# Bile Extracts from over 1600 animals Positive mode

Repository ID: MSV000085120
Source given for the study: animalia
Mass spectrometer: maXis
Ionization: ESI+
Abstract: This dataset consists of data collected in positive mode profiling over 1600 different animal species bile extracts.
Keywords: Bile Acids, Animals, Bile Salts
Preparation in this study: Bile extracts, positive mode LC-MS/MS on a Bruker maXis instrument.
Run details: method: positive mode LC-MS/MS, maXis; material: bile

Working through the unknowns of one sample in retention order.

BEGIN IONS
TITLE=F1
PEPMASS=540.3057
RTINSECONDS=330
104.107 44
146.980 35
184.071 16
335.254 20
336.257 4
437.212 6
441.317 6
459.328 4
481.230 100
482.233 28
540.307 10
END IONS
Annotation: Likely the lipid LPC 18:3 (C26H48NO7P, [M+Na]+). Confidence 0.86.
Annotated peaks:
  104.107 C5H14NO+
  146.980 C2H5NaO4P+
  481.230 C23H39NaO7P+ (C3H9N lost)
  540.307 precursor

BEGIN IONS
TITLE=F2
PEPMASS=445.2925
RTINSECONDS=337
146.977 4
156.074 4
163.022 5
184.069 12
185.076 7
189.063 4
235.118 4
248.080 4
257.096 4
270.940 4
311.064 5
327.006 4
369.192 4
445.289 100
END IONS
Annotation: Ion formula probably C25H42NaO5+. A better scan would help confirm this.

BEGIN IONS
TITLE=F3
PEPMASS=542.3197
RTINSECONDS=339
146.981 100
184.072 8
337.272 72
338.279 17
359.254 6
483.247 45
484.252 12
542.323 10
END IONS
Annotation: Ion C26H50NNaO7P+, likely [M+Na]+ of C26H50NO7P; structure open. Class: Glycerophospholipids. Confidence 0.99.
Annotated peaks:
  146.981 C2H5NaO4P+
  483.247 C23H41NaO7P+ (C3H9N lost)
  542.323 precursor

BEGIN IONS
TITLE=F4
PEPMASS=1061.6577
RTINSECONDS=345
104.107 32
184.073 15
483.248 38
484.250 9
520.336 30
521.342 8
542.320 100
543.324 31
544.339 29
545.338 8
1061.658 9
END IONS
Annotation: Ion formula probably C52H100N2NaO14P2+. Much of the strong signal is not assigned to this ion.

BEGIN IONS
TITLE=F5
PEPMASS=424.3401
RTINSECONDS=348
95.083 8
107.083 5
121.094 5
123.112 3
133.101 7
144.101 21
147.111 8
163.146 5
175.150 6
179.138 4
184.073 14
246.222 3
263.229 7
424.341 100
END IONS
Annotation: Low-mass fragments fit 147.111 C6H15N2O2+, 133.101 C10H13+.

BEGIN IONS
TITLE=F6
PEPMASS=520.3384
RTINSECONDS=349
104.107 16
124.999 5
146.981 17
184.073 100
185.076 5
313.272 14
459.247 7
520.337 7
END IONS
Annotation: A weak lead: LPC 18:2, C26H50NO7P, [M+H]+. Confidence 0.54.
Annotated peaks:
  104.107 C5H14NO+
  124.999 C2H6O4P+
  184.073 C5H15NO4P+
  313.272 C19H37O3+
  520.337 precursor

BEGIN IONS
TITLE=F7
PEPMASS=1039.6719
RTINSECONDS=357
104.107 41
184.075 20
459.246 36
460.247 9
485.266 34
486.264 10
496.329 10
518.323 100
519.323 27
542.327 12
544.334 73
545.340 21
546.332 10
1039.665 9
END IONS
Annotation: Ion formula probably C52H101N2O14P2+. A better scan would help confirm this. Confidence 0.77.
Annotated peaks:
  104.107 C5H14NO+
  184.075 C12H10NO+
  1039.665 precursor

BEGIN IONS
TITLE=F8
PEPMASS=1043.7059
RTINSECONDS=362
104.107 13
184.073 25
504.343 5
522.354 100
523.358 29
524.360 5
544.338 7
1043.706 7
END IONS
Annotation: Composition C52H105N2O14P2+; not identified further. Much of the strong signal is not assigned to this ion.

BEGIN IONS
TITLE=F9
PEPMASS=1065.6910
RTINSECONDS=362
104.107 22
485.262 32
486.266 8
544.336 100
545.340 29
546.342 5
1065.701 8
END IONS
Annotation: Composition C52H104N2NaO14P2+; not identified further. Much of the strong signal is not assigned to this ion.

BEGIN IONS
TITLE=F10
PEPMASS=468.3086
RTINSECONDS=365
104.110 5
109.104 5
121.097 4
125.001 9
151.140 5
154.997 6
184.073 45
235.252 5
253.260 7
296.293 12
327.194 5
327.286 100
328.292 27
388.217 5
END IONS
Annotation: Ion formula probably C22H47NO7P+. Class: Glycerophospholipids. Confidence 0.85.
Annotated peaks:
  184.073 C5H15NO4P+
  296.293 C19H38NO+
  327.194 C14H32O6P+
  327.286 C20H39O3+

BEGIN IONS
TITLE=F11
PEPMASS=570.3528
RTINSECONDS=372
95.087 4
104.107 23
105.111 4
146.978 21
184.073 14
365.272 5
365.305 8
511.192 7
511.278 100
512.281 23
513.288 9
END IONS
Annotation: A weak lead: LPC 20:2, C28H54NO7P, [M+Na]+. Confidence 0.51.
Annotated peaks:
  104.107 C5H14NO+
  365.305 C23H41O3+
  511.278 C25H45NaO7P+ (C3H9N lost)

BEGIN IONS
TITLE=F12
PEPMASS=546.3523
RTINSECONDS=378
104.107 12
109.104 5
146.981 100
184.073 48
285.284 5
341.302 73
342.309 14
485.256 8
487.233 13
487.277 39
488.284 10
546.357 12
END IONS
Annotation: Likely the lipid LPC 18:0 (C26H54NO7P, [M+Na]+). Confidence 0.76.
Annotated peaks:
  104.107 C5H14NO+
  146.981 C2H5NaO4P+
  341.302 C21H41O3+
  487.277 C23H45NaO7P+ (C3H9N lost)

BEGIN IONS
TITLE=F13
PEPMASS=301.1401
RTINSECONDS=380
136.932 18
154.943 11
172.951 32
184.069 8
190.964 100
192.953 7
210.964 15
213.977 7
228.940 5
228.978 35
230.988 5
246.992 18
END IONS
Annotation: Ion formula probably C16H22NaO4+. This ion alone may not settle the call. Much of the strong signal is not assigned to this ion.

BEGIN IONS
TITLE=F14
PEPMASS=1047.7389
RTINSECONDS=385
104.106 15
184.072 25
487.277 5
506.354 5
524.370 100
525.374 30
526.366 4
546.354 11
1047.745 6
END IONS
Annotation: Composition C52H109N2O14P2+; not identified further. Much of the strong signal is not assigned to this ion.

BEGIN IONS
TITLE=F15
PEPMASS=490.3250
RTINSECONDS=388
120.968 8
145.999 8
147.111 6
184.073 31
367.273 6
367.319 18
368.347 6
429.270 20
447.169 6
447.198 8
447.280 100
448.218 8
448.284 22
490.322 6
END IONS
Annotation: Likely the lipid LPE O-18:0 (C23H50NO6P, [M+Na]+). Confidence 0.78.
Annotated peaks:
  120.968 C2H2O4P+
  145.999 C4H5NO3P+
  367.319 C21H44NaO3+
  429.270 C21H43NaO5P+ (C2H7NO lost)
  447.280 C21H45NaO6P+ (C2H5N lost)
  490.322 precursor

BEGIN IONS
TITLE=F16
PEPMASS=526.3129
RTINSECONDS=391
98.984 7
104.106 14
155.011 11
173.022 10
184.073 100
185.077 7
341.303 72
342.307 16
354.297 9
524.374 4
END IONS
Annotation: A weak lead: LPS 18:0, C24H48NO9P, [M+H]+. Confidence 0.58.
Annotated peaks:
  98.984 H4O4P+
  104.106 C5H14NO+
  155.011 C3H8O5P+
  184.073 C5H15NO4P+
  341.303 C21H41O3+
  354.297 C21H40NO3+

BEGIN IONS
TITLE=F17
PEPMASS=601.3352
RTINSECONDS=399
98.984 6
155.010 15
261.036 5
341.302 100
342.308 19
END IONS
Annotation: Likely the lipid LPI 18:0 (C27H53O12P, [M+H]+). Confidence 0.78.
Annotated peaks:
  98.984 H4O4P+
  155.010 C3H8O5P+
  341.302 C21H41O3+

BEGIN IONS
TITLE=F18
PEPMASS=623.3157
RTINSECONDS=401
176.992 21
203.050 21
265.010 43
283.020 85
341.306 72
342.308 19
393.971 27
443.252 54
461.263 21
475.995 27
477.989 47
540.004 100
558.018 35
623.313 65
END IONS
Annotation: Ion formula probably C27H53NaO12P+.

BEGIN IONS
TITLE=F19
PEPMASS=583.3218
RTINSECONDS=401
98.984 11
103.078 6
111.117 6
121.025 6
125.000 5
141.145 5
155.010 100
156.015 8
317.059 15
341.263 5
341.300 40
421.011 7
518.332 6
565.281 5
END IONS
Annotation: Likely the lipid LPI 18:0 (C27H53O12P, [M+H-H2O]+). A better scan would help confirm this. Confidence 0.79.
Annotated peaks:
  98.984 H4O4P+
  111.117 C8H15+
  125.000 C2H6O4P+
  155.010 C3H8O5P+

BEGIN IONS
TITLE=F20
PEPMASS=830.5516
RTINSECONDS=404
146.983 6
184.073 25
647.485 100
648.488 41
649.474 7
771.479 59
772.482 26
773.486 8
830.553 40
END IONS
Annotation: Likely the lipid PC 34:1;O3 (C42H82NO11P, [M+Na]+). Confidence 0.81.
Annotated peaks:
  146.983 C4H4O4P+
  771.479 C39H73NaO11P+ (C3H9N lost)
  830.553 precursor

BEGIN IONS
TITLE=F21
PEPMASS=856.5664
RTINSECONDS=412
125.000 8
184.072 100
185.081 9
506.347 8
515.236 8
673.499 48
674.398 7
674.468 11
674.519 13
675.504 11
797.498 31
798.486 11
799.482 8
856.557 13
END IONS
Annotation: Ion formula probably C44H84NNaO11P+. Confidence 0.59.
Annotated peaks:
  185.081 C9H13O4+
  515.236 C23H41NaO9P+
  798.486 C40H74NNaO11P+ (C4H10 lost)
  856.557 precursor

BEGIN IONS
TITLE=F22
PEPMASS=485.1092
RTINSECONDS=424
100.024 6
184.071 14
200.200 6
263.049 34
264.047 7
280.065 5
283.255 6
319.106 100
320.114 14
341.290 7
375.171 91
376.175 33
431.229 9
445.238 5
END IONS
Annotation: Ion formula probably C23H21F3N2NaO3S+. This ion alone may not settle the call. Confidence 0.89.

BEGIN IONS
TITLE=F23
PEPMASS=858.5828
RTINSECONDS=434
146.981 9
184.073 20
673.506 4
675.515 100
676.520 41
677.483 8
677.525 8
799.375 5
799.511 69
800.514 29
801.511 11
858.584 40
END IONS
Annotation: Ion C46H85NO11P+, likely [M+H]+ of C46H84NO11P; structure open. A better scan would help confirm this. Confidence 0.74.
Annotated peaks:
  184.073 C5H15NO4P+
  675.515 C41H71O7+
  799.511 C43H76O11P+ (C3H9N lost)
  801.511 C42H76NO11P+•
  858.584 precursor

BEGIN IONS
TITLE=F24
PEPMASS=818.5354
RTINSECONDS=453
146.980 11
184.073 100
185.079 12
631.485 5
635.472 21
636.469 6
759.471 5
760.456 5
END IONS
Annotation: Ion formula probably C44H78NNaO9P+. A better scan would help confirm this. Confidence 0.74.
Annotated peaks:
  146.980 C2H5NaO4P+

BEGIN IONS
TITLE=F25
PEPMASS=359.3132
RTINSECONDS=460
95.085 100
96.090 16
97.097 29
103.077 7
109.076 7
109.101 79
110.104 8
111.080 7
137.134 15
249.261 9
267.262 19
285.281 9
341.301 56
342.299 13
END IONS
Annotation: Likely the lipid MG 18:0 (C21H42O4, [M+H]+). A better scan would help confirm this. Confidence 0.83.
Annotated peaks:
  95.085 C7H11+
  109.101 C8H13+
  111.080 C7H11O+
  341.301 C21H41O3+ (H2O lost)

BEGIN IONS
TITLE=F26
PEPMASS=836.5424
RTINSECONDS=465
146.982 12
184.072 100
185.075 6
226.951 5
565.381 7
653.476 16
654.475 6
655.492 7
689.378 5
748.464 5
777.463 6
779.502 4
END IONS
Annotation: [M+H]+ of C46H78NO10P; a weak lead is CCCCCC=CC=CC(O)CC=CCC=CCCCC(=O)OCC(COP(=O)([O-])OCC[N+](C)(C)C)OC(=O)CCCCCCCCc1oc(CCC)c(C)c1C or something close to it. Class: Glycerophospholipids. Confidence 0.50.
Annotated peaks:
  146.982 C4H4O4P+
  184.072 C5H15NO4P+
  565.381 C29H58O8P+
  748.464 C45H67NO6P+ (CH12O4 lost)
  777.463 C43H70O10P+ (C3H9N lost)

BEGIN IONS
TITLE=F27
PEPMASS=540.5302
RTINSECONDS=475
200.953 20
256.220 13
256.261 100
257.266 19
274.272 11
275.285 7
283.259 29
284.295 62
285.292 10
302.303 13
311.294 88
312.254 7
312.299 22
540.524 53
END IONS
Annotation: Candidate ion formulas, none certain: C34H70NO3+ (score 0.38, explains 56%).

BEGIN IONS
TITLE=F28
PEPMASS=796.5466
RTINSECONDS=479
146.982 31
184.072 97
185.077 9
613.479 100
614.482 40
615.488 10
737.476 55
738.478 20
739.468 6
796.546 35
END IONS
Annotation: Ion formula probably C42H80NNaO9P+. Confidence 0.64.
Annotated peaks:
  146.982 C2H5NaO4P+
  796.546 precursor

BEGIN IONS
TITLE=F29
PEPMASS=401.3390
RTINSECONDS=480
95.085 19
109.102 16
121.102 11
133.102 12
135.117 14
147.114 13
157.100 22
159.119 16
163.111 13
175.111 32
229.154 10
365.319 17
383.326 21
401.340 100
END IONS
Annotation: Composition C27H45O2+; not identified further. A better scan would help confirm this.
